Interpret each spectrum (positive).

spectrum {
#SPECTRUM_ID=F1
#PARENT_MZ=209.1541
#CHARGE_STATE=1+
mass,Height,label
57.070,116,C4H9+
59.050,51,C3H7O+
69.070,46,C5H9+
80.948,45,
81.070,30,C6H9+
83.086,51,C6H11+
84.960,70,
93.070,26,C7H9+
95.086,33,C7H11+
97.101,28,C7H13+
107.086,59,C8H11+
109.065,28,C7H9O+
109.101,53,C8H13+
111.081,23,C7H11O+
111.117,20,C8H15+
113.060,20,C6H9O2+
114.128,42,
119.086,27,C9H11+
121.101,40,C9H13+
123.081,33,
123.117,27,C9H15+
125.096,44,C8H13O+
133.102,22,C10H13+
147.117,61,C11H15+
149.096,30,C10H13O+
149.133,126,C11H17+
151.039,28,
151.112,163,C10H15O+
153.091,118,C9H13O2+
167.107,23,C10H15O2+
168.077,43,
175.112,22,C12H15O+
181.195,26,
192.102,21,
193.123,31,C12H17O2+
209.154,1000,C13H21O2+ (precursor)
}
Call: Ion C13H21O2+, likely [M+H]+ of C13H20O2; structure open. Eluted at 4.7 min.
Structure candidates for C13H20O2 [M+H]+, most likely first: CC(=O)C=CC12OC1(C)CCCC2(C)C, p=0.21; other, p=0.79

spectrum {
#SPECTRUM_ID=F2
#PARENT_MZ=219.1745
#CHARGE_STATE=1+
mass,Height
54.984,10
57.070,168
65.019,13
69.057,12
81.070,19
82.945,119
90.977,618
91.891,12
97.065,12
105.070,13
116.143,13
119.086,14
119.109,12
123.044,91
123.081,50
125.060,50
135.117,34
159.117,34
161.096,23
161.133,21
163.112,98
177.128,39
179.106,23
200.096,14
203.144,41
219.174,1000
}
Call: Ion formula probably C15H23O+. Eluted at 4.6 min.

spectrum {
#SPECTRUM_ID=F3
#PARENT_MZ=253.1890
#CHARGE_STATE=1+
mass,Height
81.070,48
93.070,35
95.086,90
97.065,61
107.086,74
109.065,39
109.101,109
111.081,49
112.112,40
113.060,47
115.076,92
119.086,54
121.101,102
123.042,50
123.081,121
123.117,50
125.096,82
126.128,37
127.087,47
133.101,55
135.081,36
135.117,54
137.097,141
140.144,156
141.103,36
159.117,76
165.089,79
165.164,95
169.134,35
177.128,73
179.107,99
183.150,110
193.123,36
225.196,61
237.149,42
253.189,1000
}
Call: Small ions: 140.144 C9H18N+, 126.128 C8H16N+, 115.076 C6H11O2+, 112.112 C7H14N+. Eluted at 4.6 min.

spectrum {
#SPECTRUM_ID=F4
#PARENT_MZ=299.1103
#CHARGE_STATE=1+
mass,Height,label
61.040,38,
69.070,34,C5H9+
73.040,105,
81.070,53,C6H9+
83.086,43,C6H11+
95.086,73,C7H11+
97.065,67,C6H9O+
97.101,36,C7H13+
101.060,32,C5H9O2+
107.086,28,C8H11+
109.065,50,C7H9O+
109.101,91,C8H13+
111.044,32,C6H7O2+
111.081,37,C7H11O+
113.060,43,C6H9O2+
115.075,29,C6H11O2+
121.101,50,C9H13+
123.081,514,
123.117,48,C9H15+
124.084,48,
125.060,30,C7H9O2+
137.097,27,C9H13O+
165.091,35,C10H13O2+
169.086,28,C9H13O3+
177.127,26,
205.123,60,
211.058,41,C8H12NaO5+
221.226,41,
223.133,52,
225.113,38,C12H17O4+
237.149,43,
263.165,37,
265.144,85,
269.258,86,
283.155,57,
299.110,1000,C12H20NaO7+ (precursor)
}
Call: Likely Triethyl citrate, CCOC(=O)CC(O)(CC(=O)OCC)C(=O)OCC (C12H20O7, [M+Na]+). Likely class: Carboxylic acids and derivatives. Another ion of the same compound would help confirm this. Eluted at 4.7 min.

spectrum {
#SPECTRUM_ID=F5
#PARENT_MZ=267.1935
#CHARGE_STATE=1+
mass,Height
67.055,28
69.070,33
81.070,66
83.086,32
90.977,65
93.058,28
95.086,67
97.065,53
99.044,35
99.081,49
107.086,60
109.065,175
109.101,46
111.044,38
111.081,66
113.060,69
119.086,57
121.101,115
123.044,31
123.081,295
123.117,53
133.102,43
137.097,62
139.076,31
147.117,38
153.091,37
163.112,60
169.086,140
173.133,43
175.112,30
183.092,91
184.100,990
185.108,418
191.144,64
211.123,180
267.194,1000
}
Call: Not annotated. Eluted at 4.7 min.

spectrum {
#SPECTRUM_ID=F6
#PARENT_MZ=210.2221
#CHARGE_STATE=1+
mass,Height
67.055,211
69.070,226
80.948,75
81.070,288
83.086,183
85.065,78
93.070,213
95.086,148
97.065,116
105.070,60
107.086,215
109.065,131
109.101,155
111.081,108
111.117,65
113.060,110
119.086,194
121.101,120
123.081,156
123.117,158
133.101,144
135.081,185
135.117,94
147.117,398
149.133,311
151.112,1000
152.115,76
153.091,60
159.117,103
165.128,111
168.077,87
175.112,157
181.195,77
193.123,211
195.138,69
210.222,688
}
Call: Ion formula probably C14H28N+. Another ion of the same compound would help confirm this. Much of the strong signal is not assigned to this ion. Eluted at 4.6 min.

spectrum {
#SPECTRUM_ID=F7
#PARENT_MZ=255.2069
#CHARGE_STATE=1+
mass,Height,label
57.070,93,C4H9+
61.040,114,
69.070,48,C5H9+
73.040,106,C2H5N2O+
73.065,43,C4H9O+
81.070,229,C6H9+
83.086,61,C6H11+
93.070,49,C7H9+
95.086,293,C7H11+
98.097,54,C6H12N+
107.086,89,C8H11+
109.101,456,C8H13+
110.105,52,
111.081,45,C7H11O+
112.112,73,C7H14N+
121.101,150,C9H13+
123.081,109,
123.117,445,C9H15+
124.120,50,
135.117,73,C10H15+
137.096,135,C9H13O+
137.133,93,C10H17+
141.103,279,C7H13N2O+
155.118,74,C8H15N2O+
159.117,68,C12H15+
165.164,1000,C12H21+
166.167,129,
169.134,45,C9H17N2O+
177.127,60,C12H17O+
177.164,44,C13H21+
179.107,239,
182.191,91,C12H24N+
208.170,44,C13H22NO+
225.196,490,C13H25N2O+
226.200,98,
255.207,834,C14H27N2O2+ (precursor)
}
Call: Ion formula probably C14H27N2O2+. Eluted at 4.6 min.

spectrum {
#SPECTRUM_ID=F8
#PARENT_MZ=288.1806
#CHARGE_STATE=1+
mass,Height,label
55.055,62,C4H7+
59.050,72,C3H7O+
67.055,57,C5H7+
71.049,70,C4H7O+
81.070,60,C6H9+
85.065,55,C5H9O+
90.977,1000,
93.070,98,C7H9+
95.049,83,C6H7O+
95.086,137,C7H11+
97.065,266,C6H9O+
99.044,258,C5H7O2+
99.080,74,C6H11O+
101.060,154,C5H9O2+
107.086,116,C8H11+
109.065,72,C7H9O+
109.101,83,C8H13+
111.081,387,C7H11O+
113.060,225,C6H9O2+
115.076,59,C6H11O2+
119.086,50,C9H11+
121.102,77,C9H13+
123.081,203,
123.117,86,C9H15+
125.096,146,C8H13O+
133.101,49,C10H13+
135.081,64,C9H11O+
137.096,86,C9H13O+
147.117,73,C11H15+
151.112,98,C10H15O+
153.091,338,C9H13O2+
193.123,84,C12H17O2+
211.133,81,C12H19O3+
220.935,291,
235.170,48,
253.180,63,
}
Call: Ion formula probably C14H26NO5+. Another ion of the same compound would help confirm this. Eluted at 4.6 min.

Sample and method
Instrument: Q Exactive
Run type: blank
Data set: Nicotine Feeding Response Metabolomics
Tags: nicotine, untargetted metabolomics
